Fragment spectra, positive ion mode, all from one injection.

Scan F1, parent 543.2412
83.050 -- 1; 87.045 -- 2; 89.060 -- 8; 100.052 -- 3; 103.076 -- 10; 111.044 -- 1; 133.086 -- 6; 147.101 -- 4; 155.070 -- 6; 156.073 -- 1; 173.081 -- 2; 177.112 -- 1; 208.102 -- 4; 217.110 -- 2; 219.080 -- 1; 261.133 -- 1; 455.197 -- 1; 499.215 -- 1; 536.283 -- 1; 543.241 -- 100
Ion C24H40NaO12+, likely [M+Na]+ of C24H40O12; structure open. Class: Carboxylic acids and derivatives. This ion alone may not settle the call. RT = 4.5 min.
Assigned peaks: 543.241: C24H40NaO12+ (precursor); 455.197: C22H31O10+; 217.110: C10H17O5+; 177.112: C8H17O4+; 147.101: C7H15O3+; 111.044: C6H7O2+; 103.076: C5H11O2+; 89.060: C4H9O2+; 87.045: C4H7O2+; 83.050: C5H7O+

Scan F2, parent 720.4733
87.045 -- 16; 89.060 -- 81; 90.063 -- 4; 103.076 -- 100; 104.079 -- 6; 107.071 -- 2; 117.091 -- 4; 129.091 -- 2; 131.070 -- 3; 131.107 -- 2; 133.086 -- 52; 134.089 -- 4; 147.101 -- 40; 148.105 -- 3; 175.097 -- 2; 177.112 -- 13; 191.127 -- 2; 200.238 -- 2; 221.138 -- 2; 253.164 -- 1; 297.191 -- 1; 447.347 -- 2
Ion C33H70NO15+, likely [M+NH4]+ of C33H66O15; structure open. RT = 4.5 min.
Assigned peaks: 177.112: C8H17O4+; 147.101: C7H15O3+; 103.076: C5H11O2+; 89.060: C4H9O2+; 87.045: C4H7O2+

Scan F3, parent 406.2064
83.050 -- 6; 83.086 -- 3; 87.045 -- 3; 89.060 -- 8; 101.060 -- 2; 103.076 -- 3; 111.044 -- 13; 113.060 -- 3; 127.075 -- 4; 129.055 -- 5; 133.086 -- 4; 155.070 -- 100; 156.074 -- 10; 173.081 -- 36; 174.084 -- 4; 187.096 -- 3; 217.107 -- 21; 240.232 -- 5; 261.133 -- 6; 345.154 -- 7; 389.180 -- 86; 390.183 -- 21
Tentatively 1,4,7,14,17-pentaoxacyclotricosane-8,13,18,23-tetrone, O=C1CCCCC(=O)OCCOC(=O)CCCCC(=O)OCCOCCO1 or a related isomer (C18H28O9, [M+NH4]+). RT = 4.7 min.
Assigned peaks: 389.180: C18H29O9+; 345.154: C16H25O8+; 261.133: C12H21O6+; 240.232: C15H30NO+; 217.107: C10H17O5+; 129.055: C6H9O3+; 111.044: C6H7O2+; 89.060: C4H9O2+; 83.050: C5H7O+
Possible structures for C18H28O9 [M+NH4]+ (probability): 36% 1,4,7,14,17-pentaoxacyclotricosane-8,13,18,23-tetrone, O=C1CCCCC(=O)OCCOC(=O)CCCCC(=O)OCCOCCO1; 64% not listed

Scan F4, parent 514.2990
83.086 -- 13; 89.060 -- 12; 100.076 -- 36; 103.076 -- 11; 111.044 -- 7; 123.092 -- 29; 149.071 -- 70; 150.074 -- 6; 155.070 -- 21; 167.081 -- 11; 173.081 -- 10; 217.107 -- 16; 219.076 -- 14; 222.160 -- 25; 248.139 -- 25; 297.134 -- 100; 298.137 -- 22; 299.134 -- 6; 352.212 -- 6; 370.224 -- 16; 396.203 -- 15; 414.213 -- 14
Ion formula probably C27H40N5O5+. RT = 4.7 min.
Assigned peaks: 414.213: C21H28N5O4+; 396.203: C21H26N5O3+; 370.224: C20H28N5O2+; 299.134: C12H19N4O5+; 297.134: C16H17N4O2+; 222.160: C12H20N3O+; 219.076: C11H11N2O3+; 167.081: C8H11N2O2+; 149.071: C8H9N2O+; 123.092: C7H11N2+; 111.044: C6H7O2+; 103.076: C5H11O2+; 100.076: C5H10NO+; 83.086: C6H11+

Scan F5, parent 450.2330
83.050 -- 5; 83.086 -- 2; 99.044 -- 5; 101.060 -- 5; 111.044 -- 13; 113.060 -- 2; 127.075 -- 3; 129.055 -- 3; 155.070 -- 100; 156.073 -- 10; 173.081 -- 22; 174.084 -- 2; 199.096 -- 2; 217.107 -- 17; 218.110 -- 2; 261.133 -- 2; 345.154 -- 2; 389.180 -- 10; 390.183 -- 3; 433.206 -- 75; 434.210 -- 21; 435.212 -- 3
[M+NH4]+ of C20H32O10, probably 1,4,7,14,17,20-hexaoxacyclohexacosane-8,13,21,26-tetrone, O=C1CCCCC(=O)OCCOCCOC(=O)CCCCC(=O)OCCOCCO1. RT = 4.7 min.
Assigned peaks: 433.206: C20H33O10+; 389.180: C18H29O9+; 217.107: C10H17O5+; 111.044: C6H7O2+; 101.060: C5H9O2+; 99.044: C5H7O2+; 83.050: C5H7O+
Possible structures for C20H32O10 [M+NH4]+ (probability): 74% 1,4,7,14,17,20-hexaoxacyclohexacosane-8,13,21,26-tetrone, O=C1CCCCC(=O)OCCOCCOC(=O)CCCCC(=O)OCCOCCO1; 26% not listed

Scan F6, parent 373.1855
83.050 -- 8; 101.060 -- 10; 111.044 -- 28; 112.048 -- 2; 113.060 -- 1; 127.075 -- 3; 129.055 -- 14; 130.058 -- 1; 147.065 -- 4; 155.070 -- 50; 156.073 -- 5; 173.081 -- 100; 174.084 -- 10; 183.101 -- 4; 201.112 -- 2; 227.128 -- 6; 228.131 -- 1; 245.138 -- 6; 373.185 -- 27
Ion C18H29O8+, likely [M+H]+ of C18H28O8; structure open. RT = 4.7 min.
Assigned peaks: 373.185: C18H29O8+ (precursor); 245.138: C12H21O5+; 227.128: C12H19O4+; 147.065: C6H11O4+; 129.055: C6H9O3+; 111.044: C6H7O2+; 101.060: C5H9O2+; 83.050: C5H7O+
Possible structures for C18H28O8 [M+H]+ (probability): 12% O=C1CCCCC(=O)OCCOC(=O)CCCCC(=O)OCCCCO1 (in silico); 3% O=C1CCCCC(=O)OCCCCOC(=O)CCC(=O)OCCCCO1 (in silico); 85% not listed

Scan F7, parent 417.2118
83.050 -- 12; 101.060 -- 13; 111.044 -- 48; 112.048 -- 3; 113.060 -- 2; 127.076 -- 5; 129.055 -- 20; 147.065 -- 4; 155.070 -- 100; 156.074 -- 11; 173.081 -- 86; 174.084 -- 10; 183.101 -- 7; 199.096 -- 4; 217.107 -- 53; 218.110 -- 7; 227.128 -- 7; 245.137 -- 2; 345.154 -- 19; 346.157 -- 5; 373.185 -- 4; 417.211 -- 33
Ion C20H33O9+, likely [M+H]+ of C20H32O9; structure open. RT = 4.7 min.
Assigned peaks: 417.211: C20H33O9+ (precursor); 345.154: C16H25O8+; 227.128: C12H19O4+; 217.107: C10H17O5+; 183.101: C10H15O3+; 147.065: C6H11O4+; 129.055: C6H9O3+; 127.076: C7H11O2+; 111.044: C6H7O2+; 101.060: C5H9O2+; 83.050: C5H7O+
Possible structures for C20H32O9 [M+H]+ (probability): 12% O=C1CCCCC(=O)OCCOCCOC(=O)CCCCC(=O)OCCCCO1 (in silico); 3% CC1CCOC(=O)CCCCC(=O)OCCOCCOC(=O)CCCCC(=O)O1 (in silico); 85% not listed

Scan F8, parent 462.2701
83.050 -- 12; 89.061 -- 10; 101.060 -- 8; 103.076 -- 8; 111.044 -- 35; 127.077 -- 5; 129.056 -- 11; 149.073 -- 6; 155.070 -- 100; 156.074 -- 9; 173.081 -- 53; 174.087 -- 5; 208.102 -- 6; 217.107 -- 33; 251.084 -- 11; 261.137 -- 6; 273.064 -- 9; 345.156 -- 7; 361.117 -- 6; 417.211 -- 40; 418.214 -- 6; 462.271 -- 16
Ion formula probably C22H40NO9+. This spectrum alone may not be enough to confirm it. RT = 4.7 min.
Assigned peaks: 462.271: C22H40NO9+ (precursor); 417.211: C20H33O9+; 345.156: C16H25O8+; 217.107: C10H17O5+; 129.056: C6H9O3+; 127.077: C7H11O2+; 111.044: C6H7O2+; 103.076: C5H11O2+; 101.060: C5H9O2+; 89.061: C4H9O2+; 83.050: C5H7O+

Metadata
Source: Homo sapiens
Instrument: Q Exactive
Study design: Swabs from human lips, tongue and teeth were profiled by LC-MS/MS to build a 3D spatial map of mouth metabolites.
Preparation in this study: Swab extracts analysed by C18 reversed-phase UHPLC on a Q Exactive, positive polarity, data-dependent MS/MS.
Sample: material: mouth swab; method: C18 RP-UHPLC, Q Exactive, positive mode
Dataset: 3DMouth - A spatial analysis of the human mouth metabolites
Tags: Human, Swab, Mouth, Teeth
Repository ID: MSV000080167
